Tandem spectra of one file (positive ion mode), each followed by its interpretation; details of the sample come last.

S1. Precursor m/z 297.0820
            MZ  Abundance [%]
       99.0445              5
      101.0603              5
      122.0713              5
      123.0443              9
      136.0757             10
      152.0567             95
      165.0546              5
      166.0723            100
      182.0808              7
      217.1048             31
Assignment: Low-mass fragments fit 122.0713 C6H8N3+, 101.0603 C5H9O2+, 99.0445 C5H7O2+. It comes off at 31 s.

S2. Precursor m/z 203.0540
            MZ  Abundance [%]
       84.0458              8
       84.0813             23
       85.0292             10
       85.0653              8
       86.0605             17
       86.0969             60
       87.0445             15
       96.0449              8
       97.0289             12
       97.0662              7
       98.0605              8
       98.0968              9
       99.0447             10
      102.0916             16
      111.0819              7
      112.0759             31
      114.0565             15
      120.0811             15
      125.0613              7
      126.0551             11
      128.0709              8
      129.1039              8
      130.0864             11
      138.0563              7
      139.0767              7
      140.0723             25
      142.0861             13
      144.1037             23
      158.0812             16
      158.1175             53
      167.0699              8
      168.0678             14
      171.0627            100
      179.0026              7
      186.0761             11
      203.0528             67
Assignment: Ion formula probably C7H8N4NaO2+. Another ion of the same compound would help confirm this. Much of the strong signal is not assigned to this ion. It comes off at 32 s.

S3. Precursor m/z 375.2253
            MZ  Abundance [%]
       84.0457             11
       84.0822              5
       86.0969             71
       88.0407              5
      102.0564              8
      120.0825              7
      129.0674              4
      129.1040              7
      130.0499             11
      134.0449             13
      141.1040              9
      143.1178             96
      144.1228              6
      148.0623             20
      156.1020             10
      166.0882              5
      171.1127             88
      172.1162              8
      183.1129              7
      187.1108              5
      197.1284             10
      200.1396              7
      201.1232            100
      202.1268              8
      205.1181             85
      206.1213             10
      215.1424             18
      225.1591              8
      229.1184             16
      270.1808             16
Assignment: C16H31N4O6+; most likely C16H30N4O6 as [M+H]+. No structure assigned. It comes off at 35 s.
Annotated peaks: 86.0969 C5H12N+; 130.0499 C5H8NO3+; 134.0449 C4H8NO4+; 143.1178 C7H15N2O+; 156.1020 C8H14NO2+; 171.1127 C8H15N2O2+; 183.1129 C9H15N2O2+; 197.1284 C10H17N2O2+; 200.1396 C9H18N3O2+; 201.1232 C9H17N2O3+; 205.1181 C8H17N2O4+; 215.1424 C13H17N3+•; 225.1591 C12H21N2O2+; 229.1184 C10H17N2O4+; 270.1808 C13H24N3O3+

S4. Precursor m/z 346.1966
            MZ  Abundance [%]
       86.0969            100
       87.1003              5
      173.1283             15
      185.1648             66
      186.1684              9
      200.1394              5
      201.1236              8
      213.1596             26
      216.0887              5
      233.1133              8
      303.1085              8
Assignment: C15H28N3O6+; most likely C15H27N3O6 as [M+H]+. No structure assigned. It comes off at 36 s.
Possible structures for C15H27N3O6 [M+H]+ (probability): Leu-Val-Asp, CC(C)CC(N)C(=O)NC(C(=O)NC(CC(=O)O)C(=O)O)C(C)C 0.30; Ile-Val-Asp, CCC(C)C(N)C(=O)NC(C(=O)NC(CC(=O)O)C(=O)O)C(C)C 0.10; other 0.60
Annotated peaks: 86.0969 C5H12N+; 173.1283 C8H17N2O2+; 185.1648 C10H21N2O+; 200.1394 C9H18N3O2+; 201.1236 C9H17N2O3+; 213.1596 C11H21N2O2+; 233.1133 C9H17N2O5+

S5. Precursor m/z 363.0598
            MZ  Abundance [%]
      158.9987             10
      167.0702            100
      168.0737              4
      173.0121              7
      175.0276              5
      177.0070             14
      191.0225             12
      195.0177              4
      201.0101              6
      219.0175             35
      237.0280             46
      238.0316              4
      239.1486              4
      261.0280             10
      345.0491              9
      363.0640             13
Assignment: Reads as calcium adduct ion (CaC9H22NO9Cl+). It comes off at 42 s.

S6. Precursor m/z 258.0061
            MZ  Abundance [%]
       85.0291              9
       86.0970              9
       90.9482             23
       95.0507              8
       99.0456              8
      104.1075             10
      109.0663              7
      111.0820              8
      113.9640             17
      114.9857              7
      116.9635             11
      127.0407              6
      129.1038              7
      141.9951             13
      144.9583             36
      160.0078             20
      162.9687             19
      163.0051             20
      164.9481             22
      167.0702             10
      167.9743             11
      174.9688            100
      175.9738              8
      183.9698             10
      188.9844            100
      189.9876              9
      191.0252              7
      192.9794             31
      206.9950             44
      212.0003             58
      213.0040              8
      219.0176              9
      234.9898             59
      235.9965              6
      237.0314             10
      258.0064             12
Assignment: Mass differences fit CH2O2 to 212.0003. Low-mass fragments fit 85.0291 C4H5O2+. It comes off at 42 s.

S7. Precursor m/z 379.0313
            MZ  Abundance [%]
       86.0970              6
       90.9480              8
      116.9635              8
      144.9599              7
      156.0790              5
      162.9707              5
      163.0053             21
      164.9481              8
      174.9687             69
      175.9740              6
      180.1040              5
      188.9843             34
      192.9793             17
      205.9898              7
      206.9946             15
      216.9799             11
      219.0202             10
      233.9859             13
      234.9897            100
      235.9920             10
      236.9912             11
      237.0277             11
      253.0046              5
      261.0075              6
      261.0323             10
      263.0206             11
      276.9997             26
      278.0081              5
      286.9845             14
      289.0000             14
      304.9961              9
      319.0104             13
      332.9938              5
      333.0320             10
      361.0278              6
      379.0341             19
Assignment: Mass differences fit C2H4O2 to 319.0104, C6H10O5 to 216.9799. Low-mass fragments fit 86.0970 C5H12N+. It comes off at 43 s.

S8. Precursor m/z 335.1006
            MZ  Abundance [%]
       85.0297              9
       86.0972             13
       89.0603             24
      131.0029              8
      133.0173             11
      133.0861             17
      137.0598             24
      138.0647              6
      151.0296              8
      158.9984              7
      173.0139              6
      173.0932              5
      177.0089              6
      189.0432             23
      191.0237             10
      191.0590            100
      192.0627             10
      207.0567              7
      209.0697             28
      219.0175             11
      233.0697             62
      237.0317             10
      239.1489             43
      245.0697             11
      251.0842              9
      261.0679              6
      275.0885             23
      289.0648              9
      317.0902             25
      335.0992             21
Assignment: Mass differences fit H2O to 317.0902, C6H10O4 to 189.0432. Low-mass fragments fit 89.0603 C4H9O2+, 86.0972 C5H12N+. It comes off at 43 s.

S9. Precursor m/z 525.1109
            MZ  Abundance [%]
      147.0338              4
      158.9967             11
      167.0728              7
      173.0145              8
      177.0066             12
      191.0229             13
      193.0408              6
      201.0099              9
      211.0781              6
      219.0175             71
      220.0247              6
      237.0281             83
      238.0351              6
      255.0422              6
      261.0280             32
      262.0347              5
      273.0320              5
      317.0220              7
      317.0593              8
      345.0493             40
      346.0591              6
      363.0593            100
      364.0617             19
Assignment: Mass differences fit C6H10O5 to 363.0593, C6H12O6 to 345.0493. It comes off at 44 s.

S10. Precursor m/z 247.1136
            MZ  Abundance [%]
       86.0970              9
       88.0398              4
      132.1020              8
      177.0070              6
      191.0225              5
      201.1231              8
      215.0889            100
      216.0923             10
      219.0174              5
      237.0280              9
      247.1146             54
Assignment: Mass differences fit CH4O to 215.0889. Low-mass fragments fit 86.0970 C5H12N+. It comes off at 46 s.

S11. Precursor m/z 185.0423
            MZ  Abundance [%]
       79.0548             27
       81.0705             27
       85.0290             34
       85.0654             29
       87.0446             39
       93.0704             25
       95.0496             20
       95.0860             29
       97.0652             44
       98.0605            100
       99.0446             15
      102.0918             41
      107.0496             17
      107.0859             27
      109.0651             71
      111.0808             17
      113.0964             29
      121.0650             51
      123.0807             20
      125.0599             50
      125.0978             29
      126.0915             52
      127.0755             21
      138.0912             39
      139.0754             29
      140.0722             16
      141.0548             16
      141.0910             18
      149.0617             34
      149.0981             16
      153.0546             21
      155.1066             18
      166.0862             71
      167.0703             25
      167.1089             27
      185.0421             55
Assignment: Ion formula probably C6H10NaO5+. May be an in-source fragment. Much of the strong signal is not assigned to this ion. It comes off at 47 s.

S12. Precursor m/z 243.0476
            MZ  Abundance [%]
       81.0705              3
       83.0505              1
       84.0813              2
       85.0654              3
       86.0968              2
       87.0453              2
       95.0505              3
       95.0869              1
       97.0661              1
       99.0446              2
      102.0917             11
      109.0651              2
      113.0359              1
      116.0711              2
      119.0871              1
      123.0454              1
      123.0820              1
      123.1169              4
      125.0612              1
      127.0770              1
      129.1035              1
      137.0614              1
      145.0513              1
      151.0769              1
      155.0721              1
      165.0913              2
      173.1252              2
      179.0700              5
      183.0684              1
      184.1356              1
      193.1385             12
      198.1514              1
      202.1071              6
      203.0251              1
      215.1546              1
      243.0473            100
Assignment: Low-mass fragments fit 145.0513 C7H5N4+, 99.0446 C5H7O2+, 85.0654 C5H9O+. It comes off at 51 s.

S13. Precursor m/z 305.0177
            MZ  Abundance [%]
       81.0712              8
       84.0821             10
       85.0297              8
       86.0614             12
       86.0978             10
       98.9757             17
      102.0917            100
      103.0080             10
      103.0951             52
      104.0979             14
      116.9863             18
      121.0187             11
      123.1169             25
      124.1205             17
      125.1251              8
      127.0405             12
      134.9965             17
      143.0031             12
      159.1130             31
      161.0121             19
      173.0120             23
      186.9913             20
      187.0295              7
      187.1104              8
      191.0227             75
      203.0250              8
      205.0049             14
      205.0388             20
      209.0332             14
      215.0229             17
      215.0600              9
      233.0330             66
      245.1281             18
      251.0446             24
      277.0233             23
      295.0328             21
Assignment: Reads as metal adduct ion. It comes off at 54 s.

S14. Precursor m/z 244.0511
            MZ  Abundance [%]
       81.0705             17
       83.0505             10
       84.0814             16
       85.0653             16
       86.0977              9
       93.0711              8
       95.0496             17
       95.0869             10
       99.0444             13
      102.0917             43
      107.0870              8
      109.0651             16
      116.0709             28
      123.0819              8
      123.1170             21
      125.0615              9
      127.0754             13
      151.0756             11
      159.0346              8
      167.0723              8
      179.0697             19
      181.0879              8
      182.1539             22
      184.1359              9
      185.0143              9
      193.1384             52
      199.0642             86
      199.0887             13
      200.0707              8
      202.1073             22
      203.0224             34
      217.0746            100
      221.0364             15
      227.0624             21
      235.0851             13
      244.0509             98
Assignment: Low-mass fragments fit 84.0814 C5H10N+. It comes off at 54 s.

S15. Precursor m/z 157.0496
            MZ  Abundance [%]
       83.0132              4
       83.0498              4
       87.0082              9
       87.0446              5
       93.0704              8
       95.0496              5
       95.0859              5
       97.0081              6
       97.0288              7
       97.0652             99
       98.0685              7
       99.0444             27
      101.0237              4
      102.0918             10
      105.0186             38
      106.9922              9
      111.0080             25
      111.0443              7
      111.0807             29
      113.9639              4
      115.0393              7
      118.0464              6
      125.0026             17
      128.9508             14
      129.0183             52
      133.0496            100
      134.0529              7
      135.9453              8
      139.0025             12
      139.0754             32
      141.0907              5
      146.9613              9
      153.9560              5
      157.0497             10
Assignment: The ion is C7H9O4+. It comes off at 55 s.
Annotated peaks: 83.0132 C4H3O2+; 83.0498 C5H7O+; 87.0082 C3H3O3+; 87.0446 C4H7O2+; 95.0496 C6H7O+; 97.0288 C5H5O2+; 99.0444 C5H7O2+; 101.0237 C4H5O3+; 105.0186 C3H5O4+; 111.0080 C5H3O3+; 111.0443 C6H7O2+; 115.0393 C5H7O3+; 129.0183 C5H5O4+; 157.0497 C7H9O4+ (precursor)

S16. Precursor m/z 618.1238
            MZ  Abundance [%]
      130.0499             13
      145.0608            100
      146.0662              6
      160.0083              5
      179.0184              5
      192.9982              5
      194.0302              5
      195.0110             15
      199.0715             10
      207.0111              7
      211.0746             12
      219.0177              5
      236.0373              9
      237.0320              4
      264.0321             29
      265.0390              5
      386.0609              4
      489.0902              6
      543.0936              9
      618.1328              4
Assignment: Candidate ion formulas, none certain: C23H28N3O15S+ 0.56. If right, neutral C23H27N3O15S, [M+H]+. If C23H28N3O15S+: main product ions: 543.0936 C21H23N2O13S+, 219.0177 C4H11O8S+, 211.0746 C6H15N2O4S+, 207.0111 C10H7O3S+, 199.0715 C8H11N2O4+, 195.0110 C9H7O3S+, 194.0302 C5H8NO7+, 192.9982 C5H5O8+, 179.0184 C5H7O7+, 160.0083 CH6NO8+, 145.0608 C5H9N2O3+, 130.0499 C5H8NO3+. It comes off at 61 s.

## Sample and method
Source given for the study: environmental samples
Instrument: Q-Exactive
Preparation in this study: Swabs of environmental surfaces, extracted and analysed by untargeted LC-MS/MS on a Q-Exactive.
Material: environmental swab
Setting: human habitat
Study: MS Human Habitat Group 2
